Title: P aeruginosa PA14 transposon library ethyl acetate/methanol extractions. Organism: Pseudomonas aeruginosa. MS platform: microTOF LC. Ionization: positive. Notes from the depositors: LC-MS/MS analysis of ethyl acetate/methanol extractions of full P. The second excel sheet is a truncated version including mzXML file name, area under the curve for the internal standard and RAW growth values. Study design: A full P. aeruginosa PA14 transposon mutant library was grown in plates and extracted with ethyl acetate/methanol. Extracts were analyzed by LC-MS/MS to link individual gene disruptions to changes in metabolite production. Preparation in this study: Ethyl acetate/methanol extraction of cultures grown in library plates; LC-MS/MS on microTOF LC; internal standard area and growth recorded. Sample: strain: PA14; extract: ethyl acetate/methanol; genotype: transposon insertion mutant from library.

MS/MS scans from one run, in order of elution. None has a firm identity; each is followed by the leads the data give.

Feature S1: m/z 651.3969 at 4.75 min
75.0379 = 0.038
83.0833 = 0.070
85.0258 = 0.050
95.0100 = 0.050
97.0588 = 0.055
101.0553 = 0.043
107.0863 = 0.037
111.0430 = 0.083 "C6H7O2+"
111.0900 = 0.026
113.0604 = 0.028
117.0600 = 0.043
135.1161 = 0.253 "C10H15+"
136.1216 = 0.034
147.0657 = 0.113 "C6H11O4+"
153.0442 = 0.037
153.1259 = 0.843 "C10H17O+"
154.1269 = 0.096
159.0658 = 0.030
165.1522 = 0.033
171.0673 = 0.065
171.1387 = 1.000 "C10H19O2+"
172.0729 = 0.027
172.1430 = 0.057
175.0691 = 0.041
189.1534 = 0.063
239.0961 = 0.139
243.0109 = 0.031
250.2580 = 0.029
258.1234 = 0.027
274.1808 = 0.061
275.1341 = 0.052
289.0114 = 0.038
293.1191 = 0.028
301.0097 = 0.026
366.1603 = 0.039
479.5564 = 0.027
Call: Tentatively Rha-Rha-C10-C10, CCCCCCCC(CC(=O)O)OC(=O)CC(CCCCCCC)OC1OC(C)C(O)C(O)C1OC1OC(C)C(O)C(O)C1O or a related isomer (C32H58O13, [M+H]+).
Structure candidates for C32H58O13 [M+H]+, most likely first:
- Rha-Rha-C10-C10, CCCCCCCC(CC(=O)O)OC(=O)CC(CCCCCCC)OC1OC(C)C(O)C(O)C1OC1OC(C)C(O)C(O)C1O: 59%
- CCCCCCCC(CC(=O)O)OC(=O)CC(CCCCCCC)OC1OC(C)C(O)C(OC2OC(C)C(O)C(O)C2O)C1O: 12%
- none of these: 29%

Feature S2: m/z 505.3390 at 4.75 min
69.0659 = 0.114
95.0908 = 0.053
97.0672 = 0.124
107.0855 = 0.048 "C8H11+"
109.0970 = 0.046
135.1175 = 0.173 "C10H15+"
136.1156 = 0.059
137.1214 = 0.042
153.1255 = 1.000 "C10H17O+"
154.1355 = 0.055
171.1387 = 0.297 "C10H19O2+"
172.1366 = 0.089
189.1473 = 0.065 "C10H21O3+"
193.1393 = 0.084
200.1466 = 0.067
203.0244 = 0.038
213.0726 = 0.068
243.1599 = 0.063 "C13H23O4+"
259.1383 = 0.070
286.1793 = 0.051
289.1523 = 0.046
293.1765 = 0.036
298.2074 = 0.036
308.1625 = 0.097
348.1887 = 0.059
379.1535 = 0.049
435.1450 = 0.059
460.1591 = 0.036
502.3377 = 0.063
Call: [M+H]+ of C26H48O9; probably Rha-C10-C10, CCCCCCCC(CC(=O)O)OC(=O)CC(CCCCCCC)OC1OC(C)C(O)C(O)C1O or a near isomer.
Structure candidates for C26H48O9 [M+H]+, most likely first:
- Rha-C10-C10, CCCCCCCC(CC(=O)O)OC(=O)CC(CCCCCCC)OC1OC(C)C(O)C(O)C1O: 75%
- none of these: 25%

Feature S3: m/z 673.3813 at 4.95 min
85.0235 = 0.023
169.0430 = 0.046
170.0541 = 0.024
185.0179 = 0.041
201.0049 = 0.023
211.1291 = 0.125 "C10H20NaO3+"
212.1307 = 0.039
227.0273 = 0.028
227.0891 = 0.025
239.0925 = 0.023
245.0320 = 0.037 "C9H9O8+"
263.0383 = 0.026
263.1194 = 0.028
269.1037 = 0.025
287.1188 = 0.052
288.1999 = 0.030
290.0641 = 0.029
297.0863 = 0.026
315.1068 = 0.649
316.1125 = 0.068
331.1685 = 0.023
333.1176 = 0.050
335.1357 = 0.027 "C14H23O9+"
338.1530 = 0.023
357.1920 = 0.082
381.2611 = 0.592
382.2643 = 0.143
383.2777 = 0.032
406.1543 = 0.027
477.1875 = 0.031
503.2463 = 0.298
504.2573 = 0.036
527.3214 = 0.171
528.3192 = 0.054
538.2132 = 0.024
673.3770 = 1.000 "precursor"
Call: Tentatively Rha-Rha-C10-C10, CCCCCCCC(CC(=O)O)OC(=O)CC(CCCCCCC)OC1OC(C)C(O)C(O)C1OC1OC(C)C(O)C(O)C1O or a related isomer (C32H58O13, [M+Na]+).
Structure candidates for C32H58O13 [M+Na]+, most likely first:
- Rha-Rha-C10-C10, CCCCCCCC(CC(=O)O)OC(=O)CC(CCCCCCC)OC1OC(C)C(O)C(O)C1OC1OC(C)C(O)C(O)C1O: 64%
- CCCCCCCC(CC(=O)O)OC(=O)CC(CCCCCCC)OC1OC(C)C(O)C(OC2OC(C)C(O)C(O)C2O)C1O: 6%
- CCCCCCCC(CC(=O)O)OC(=O)CC(CCCCCCC)OC1(OC2OC(C)C(O)C(O)C2O)COC(C)C(O)C1O: 5%
- CCCCCC(C)C(CC(=O)O)OC(=O)CC(OC1OC(C)C(O)C(O)C1OC1OC(C)C(O)C(O)C1O)C(C)CCCCC: 4%
- none of these: 21%

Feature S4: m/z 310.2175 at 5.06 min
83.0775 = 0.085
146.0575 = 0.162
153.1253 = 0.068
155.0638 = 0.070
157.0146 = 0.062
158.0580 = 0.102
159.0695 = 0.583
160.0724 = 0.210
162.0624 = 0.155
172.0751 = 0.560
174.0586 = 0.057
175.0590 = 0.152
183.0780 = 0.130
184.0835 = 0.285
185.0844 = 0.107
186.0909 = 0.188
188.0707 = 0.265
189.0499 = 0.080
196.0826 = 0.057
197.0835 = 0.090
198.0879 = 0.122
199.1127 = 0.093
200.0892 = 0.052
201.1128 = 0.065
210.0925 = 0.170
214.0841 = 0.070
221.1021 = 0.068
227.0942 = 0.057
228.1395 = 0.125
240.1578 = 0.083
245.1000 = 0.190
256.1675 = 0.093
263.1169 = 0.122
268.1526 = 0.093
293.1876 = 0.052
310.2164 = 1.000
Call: Best ion formula, uncertain: C21H28NO+.

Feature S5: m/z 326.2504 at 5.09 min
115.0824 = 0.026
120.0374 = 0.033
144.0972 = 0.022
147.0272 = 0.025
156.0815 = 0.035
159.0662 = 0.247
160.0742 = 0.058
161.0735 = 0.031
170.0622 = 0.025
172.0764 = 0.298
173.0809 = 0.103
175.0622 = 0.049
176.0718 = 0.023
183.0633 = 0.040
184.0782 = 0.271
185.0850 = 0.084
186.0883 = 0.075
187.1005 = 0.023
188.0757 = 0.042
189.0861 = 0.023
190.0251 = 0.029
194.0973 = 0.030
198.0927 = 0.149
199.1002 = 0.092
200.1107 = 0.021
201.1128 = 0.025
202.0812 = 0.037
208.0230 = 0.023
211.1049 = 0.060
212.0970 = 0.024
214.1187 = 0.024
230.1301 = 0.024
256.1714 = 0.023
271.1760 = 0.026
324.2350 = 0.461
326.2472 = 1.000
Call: C22H32NO+; most likely C22H31NO as [M+H]+. No structure assigned.

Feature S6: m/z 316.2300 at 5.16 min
116.0446 = 0.009
132.0758 = 0.009
144.0385 = 0.011
146.0599 = 0.041 "C9H8NO+ loss of C11H22O"
147.0694 = 0.019
156.0816 = 0.008
158.0599 = 0.016 "C10H8NO+ loss of C10H22O"
159.0678 = 0.246
160.0708 = 0.032
162.0564 = 0.126 "C9H8NO2+ loss of C11H22"
163.0539 = 0.012 "C13H7+ loss of C7H23NO2"
164.0566 = 0.011
172.0750 = 0.105 "C11H10NO+ loss of C9H20O"
173.0835 = 0.023
174.0558 = 0.016 "C10H8NO2+ loss of C10H22"
175.0625 = 0.110
176.0641 = 0.023
177.0738 = 0.008
183.0609 = 0.008
184.0758 = 0.013
186.0893 = 0.090 "C12H12NO+ loss of C8H18O"
188.0727 = 0.052 "C11H10NO2+ loss of C9H20"
189.0753 = 0.042
200.1023 = 0.015
202.0903 = 0.013
203.0966 = 0.009
214.1239 = 0.025 "C14H16NO+ loss of C6H14O"
215.1214 = 0.015
217.0267 = 0.009
227.0969 = 0.013
240.1382 = 0.009
245.0964 = 0.010
298.2172 = 0.040 "C20H28NO+ loss of H2O"
299.2181 = 0.011
314.2123 = 0.273
316.2278 = 1.000 "precursor"
Call: C20H30NO2+; most likely C20H29NO2 as [M+H]+. No structure assigned. Likely class: Quinolines and derivatives.
Structure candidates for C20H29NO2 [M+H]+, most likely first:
- 1-hydroxy-2-undecylquinolin-4-one, CCCCCCCCCCCc1cc(=O)c2ccccc2n1O: 46%
- 3-hydroxy-2-undecyl-1H-quinolin-4-one, CCCCCCCCCCCc1[nH]c2ccccc2c(=O)c1O: 6%
- 2-decyl-1-hydroxy-3-methylquinolin-4-one, CCCCCCCCCCc1c(C)c(=O)c2ccccc2n1O: 4%
- none of these: 44%

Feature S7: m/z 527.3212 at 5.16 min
134.9951 = 0.029
136.1158 = 0.028
169.0472 = 0.077 "C6H10NaO4+"
171.1279 = 0.025
185.0845 = 0.033
187.0635 = 0.085
189.0599 = 0.039
190.0779 = 0.038
201.0044 = 0.026
211.1305 = 0.542
212.1344 = 0.104
221.0320 = 0.025
229.1382 = 0.064
232.1458 = 0.025
256.1307 = 0.025
260.1730 = 0.036
264.1183 = 0.037
269.1097 = 0.027
275.1599 = 0.028
290.1507 = 0.037
301.1207 = 0.030
305.1319 = 0.041
329.1255 = 0.040
349.1294 = 0.025
357.1889 = 0.761
358.1884 = 0.131
359.1864 = 0.029
381.2607 = 0.808 "C20H38NaO5+ loss of C6H10O4"
382.2609 = 0.197
383.2733 = 0.030
391.1500 = 0.042
396.1834 = 0.025
413.1721 = 0.033
415.2217 = 0.040
433.2462 = 0.025
527.3170 = 1.000 "precursor"
Call: [M+Na]+ of C26H48O9; probably Rha-C10-C10, CCCCCCCC(CC(=O)O)OC(=O)CC(CCCCCCC)OC1OC(C)C(O)C(O)C1O or a near isomer.
Structure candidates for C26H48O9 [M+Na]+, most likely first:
- Rha-C10-C10, CCCCCCCC(CC(=O)O)OC(=O)CC(CCCCCCC)OC1OC(C)C(O)C(O)C1O: 79%
- none of these: 21%

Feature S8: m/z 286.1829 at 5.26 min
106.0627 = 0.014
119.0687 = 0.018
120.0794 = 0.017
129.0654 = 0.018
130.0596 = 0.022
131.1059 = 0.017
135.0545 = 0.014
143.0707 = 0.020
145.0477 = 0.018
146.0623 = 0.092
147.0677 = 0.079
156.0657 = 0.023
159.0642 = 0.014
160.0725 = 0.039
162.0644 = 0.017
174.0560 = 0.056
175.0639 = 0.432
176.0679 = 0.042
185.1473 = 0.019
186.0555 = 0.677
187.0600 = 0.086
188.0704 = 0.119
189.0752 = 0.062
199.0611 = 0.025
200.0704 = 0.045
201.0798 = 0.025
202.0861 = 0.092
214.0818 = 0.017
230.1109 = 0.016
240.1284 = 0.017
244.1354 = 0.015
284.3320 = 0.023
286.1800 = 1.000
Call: Likely calcium adduct ion: CaC15H29NNa+.

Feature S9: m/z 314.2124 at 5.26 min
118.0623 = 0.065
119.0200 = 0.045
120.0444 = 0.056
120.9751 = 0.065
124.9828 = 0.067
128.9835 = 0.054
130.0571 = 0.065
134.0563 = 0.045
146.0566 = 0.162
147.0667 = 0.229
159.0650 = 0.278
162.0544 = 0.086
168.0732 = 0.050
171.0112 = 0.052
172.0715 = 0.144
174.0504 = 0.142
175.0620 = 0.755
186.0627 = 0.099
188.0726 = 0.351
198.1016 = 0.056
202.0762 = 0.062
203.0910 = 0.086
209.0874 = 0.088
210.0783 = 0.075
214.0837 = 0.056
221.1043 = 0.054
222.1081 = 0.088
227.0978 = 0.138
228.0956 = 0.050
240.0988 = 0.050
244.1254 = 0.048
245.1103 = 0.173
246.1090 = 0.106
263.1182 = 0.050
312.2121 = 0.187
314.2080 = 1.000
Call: C20H28NO2+; most likely C20H27NO2 as [M+H]+. No structure assigned.

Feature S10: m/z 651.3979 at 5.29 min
71.0507 = 0.064 "C4H7O+"
75.0436 = 0.077 "C3H7O2+"
83.0892 = 0.073
85.0269 = 0.058 "C4H5O2+"
107.0959 = 0.079
111.0768 = 0.067
135.1115 = 0.124
153.1284 = 1.000 "C10H17O+"
154.0577 = 0.054
157.0388 = 0.069
171.0624 = 0.122
171.1367 = 0.388 "C10H19O2+"
172.1385 = 0.075
189.1531 = 0.064
215.0968 = 0.069
218.0610 = 0.054
221.1593 = 0.043
239.0874 = 0.062 "C19H11+"
240.1249 = 0.041
244.1255 = 0.062
275.1126 = 0.049 "C12H19O7+"
293.1183 = 0.103 "C19H17O3+"
323.2476 = 0.047
326.2570 = 0.045
341.2780 = 0.047
359.2661 = 0.058
407.0540 = 0.043
649.4581 = 0.043
Call: Best ion formula, uncertain: C32H59O13+. A better scan would help confirm this.
Structure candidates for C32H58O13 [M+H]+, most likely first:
- CCCCCCCC(CC(=O)O)OC(=O)CC(CCCCCCC)OC1OC(C)C(O)C(OC2OC(C)C(O)C(O)C2O)C1O: 24%
- Rha-Rha-C10-C10, CCCCCCCC(CC(=O)O)OC(=O)CC(CCCCCCC)OC1OC(C)C(O)C(O)C1OC1OC(C)C(O)C(O)C1O: 20%
- none of these: 56%

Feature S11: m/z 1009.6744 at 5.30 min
111.0447 = 0.026
129.0570 = 0.058
135.1167 = 0.065 "C10H15+"
147.0652 = 0.025
153.0556 = 0.021
153.1280 = 0.573 "C10H17O+"
154.1329 = 0.047
171.1392 = 1.000 "C10H19O2+"
172.1415 = 0.123
189.1499 = 0.390 "C10H21O3+"
190.1523 = 0.050
239.0932 = 0.064 "C12H15O5+"
257.1011 = 0.042 "C12H17O6+"
275.1109 = 0.060 "C12H19O7+"
293.1251 = 0.087 "C12H21O8+"
323.2632 = 0.027
341.2685 = 0.132 "C20H37O4+"
359.2812 = 0.151 "C20H39O5+"
360.2877 = 0.041
Call: Tentatively Rha-C10-C10, CCCCCCCC(CC(=O)O)OC(=O)CC(CCCCCCC)OC1OC(C)C(O)C(O)C1O or a related isomer (C26H48O9, [2M+H]+). Another ion of the same compound would help confirm this.

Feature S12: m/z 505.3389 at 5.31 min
69.0682 = 0.022
79.0514 = 0.022
81.0666 = 0.022
93.0648 = 0.023
95.0843 = 0.029
97.0629 = 0.051 "C6H9O+"
107.0843 = 0.068 "C8H11+"
109.1019 = 0.025
111.1111 = 0.038
135.1170 = 0.228 "C10H15+"
136.1213 = 0.030
153.1284 = 1.000 "C10H17O+"
154.1317 = 0.105
171.1390 = 0.462 "C10H19O2+"
172.1404 = 0.087
Call: [M+H]+ of C26H48O9; probably Rha-C10-C10, CCCCCCCC(CC(=O)O)OC(=O)CC(CCCCCCC)OC1OC(C)C(O)C(O)C1O or a near isomer.
Structure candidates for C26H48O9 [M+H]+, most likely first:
- Rha-C10-C10, CCCCCCCC(CC(=O)O)OC(=O)CC(CCCCCCC)OC1OC(C)C(O)C(O)C1O: 78%
- none of these: 22%

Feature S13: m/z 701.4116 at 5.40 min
129.0577 = 0.038
147.0815 = 0.027
158.9939 = 0.027
169.0437 = 0.038
181.0658 = 0.031 "C13H9O+"
185.0067 = 0.031
187.0544 = 0.048
203.0249 = 0.034
211.1308 = 0.083
229.1548 = 0.026
239.1675 = 0.052
245.0249 = 0.030
315.1046 = 0.562
316.1045 = 0.098
323.1331 = 0.032
333.1123 = 0.069
345.1632 = 0.030
385.2164 = 0.050
401.2197 = 0.028
409.1014 = 0.029
409.2925 = 0.759
410.2923 = 0.144
411.3014 = 0.065
481.3180 = 0.030
503.2390 = 0.109
505.2553 = 0.035
519.1904 = 0.034
520.2076 = 0.027
531.2675 = 0.088
532.2724 = 0.056
555.3499 = 0.233 "C28H52NaO9+ loss of C6H10O4"
556.3362 = 0.069
557.3528 = 0.030
571.2859 = 0.028
662.1600 = 0.031
701.4070 = 1.000 "precursor"
Call: C34H62NaO13+; most likely C34H62O13 as [M+Na]+. No structure assigned.
Structure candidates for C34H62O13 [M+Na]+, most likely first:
- CCCCCCCCCC(CC(=O)O)OC(=O)CC(CCCCCCC)OC1OC(C)C(O)C(O)C1OC1OC(C)C(O)C(O)C1O: 30%
- none of these: 70%

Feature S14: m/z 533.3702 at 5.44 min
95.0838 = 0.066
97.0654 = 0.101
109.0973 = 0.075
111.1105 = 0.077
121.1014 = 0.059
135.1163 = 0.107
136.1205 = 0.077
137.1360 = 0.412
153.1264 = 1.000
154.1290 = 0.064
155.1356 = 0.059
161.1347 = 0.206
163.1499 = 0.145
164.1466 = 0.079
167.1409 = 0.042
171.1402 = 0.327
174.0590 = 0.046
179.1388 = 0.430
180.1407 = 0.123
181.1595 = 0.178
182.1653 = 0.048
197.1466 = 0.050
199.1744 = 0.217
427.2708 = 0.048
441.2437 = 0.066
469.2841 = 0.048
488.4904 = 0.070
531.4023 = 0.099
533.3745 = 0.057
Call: Best ion formula, uncertain: C28H53O9+. A better scan would help confirm this. Some main peaks are unassigned, so the spectrum may be mixed.

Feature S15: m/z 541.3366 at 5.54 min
154.9450 = 0.067
158.9938 = 0.092 "C5H3O6+"
173.1267 = 0.052
187.0583 = 0.050
197.1196 = 0.090
211.1304 = 0.190
212.1343 = 0.070
225.1432 = 0.172
226.1506 = 0.120
227.1244 = 0.045 "C10H20NaO4+"
269.1350 = 0.082
283.2645 = 0.047 "C18H35O2+"
284.1778 = 0.047
286.1799 = 0.105
340.3079 = 0.050
341.3251 = 0.067
357.1859 = 0.367 "C16H30NaO7+ loss of C11H20O2"
358.1795 = 0.095
366.3441 = 0.055
367.1307 = 0.050
371.2041 = 0.045
395.2766 = 0.359 "C21H40NaO5+ loss of C6H10O4"
396.2687 = 0.082
410.1850 = 0.065
423.2090 = 0.060
438.3428 = 0.080
521.2838 = 0.072
525.2982 = 0.127 "C26H46NaO9+ loss of CH4"
538.3061 = 0.105
538.8344 = 0.080
539.3565 = 0.082
541.3347 = 1.000 "precursor"
Call: Best ion formula, uncertain: C27H50NaO9+. A better scan would help confirm this.

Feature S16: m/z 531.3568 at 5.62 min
69.0713 = 0.057 "C5H9+"
83.0776 = 0.059
85.0908 = 0.087
93.0673 = 0.111
95.0848 = 0.208 "C7H11+"
96.0818 = 0.089
97.0645 = 0.081 "C6H9O+"
107.0826 = 0.065
111.0835 = 0.077
119.0806 = 0.093
121.1013 = 0.069 "C9H13+"
124.9970 = 0.053
133.1059 = 0.093
135.1156 = 0.442 "C10H15+"
137.1323 = 0.259 "C10H17+"
138.1385 = 0.073
139.1066 = 0.055
151.1443 = 0.065
153.1282 = 1.000 "C10H17O+"
154.1335 = 0.121
155.1434 = 0.067 "C10H19O+"
161.1332 = 0.339 "C12H17+"
163.1459 = 0.668
171.1371 = 0.600 "C10H19O2+"
172.0715 = 0.095
172.1384 = 0.057
179.1507 = 0.127
180.1464 = 0.196
181.1558 = 0.303
197.1431 = 0.061
199.1740 = 0.121
217.1770 = 0.051
272.1759 = 0.065
329.1183 = 0.055
362.1470 = 0.063
512.3141 = 0.087
Call: Best ion formula, uncertain: C28H51O9+. A better scan would help confirm this.
Structure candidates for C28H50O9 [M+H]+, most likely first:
- CCCCC=CCCCC(CC(=O)OC(CCCCCCC)CC(=O)O)OC1OC(C)C(O)C(O)C1O: 22%
- CCCCCCC=CCC(CC(=O)OC(CCCCCCC)CC(=O)O)OC1OC(C)C(O)C(O)C1O: 20%
- none of these: 58%
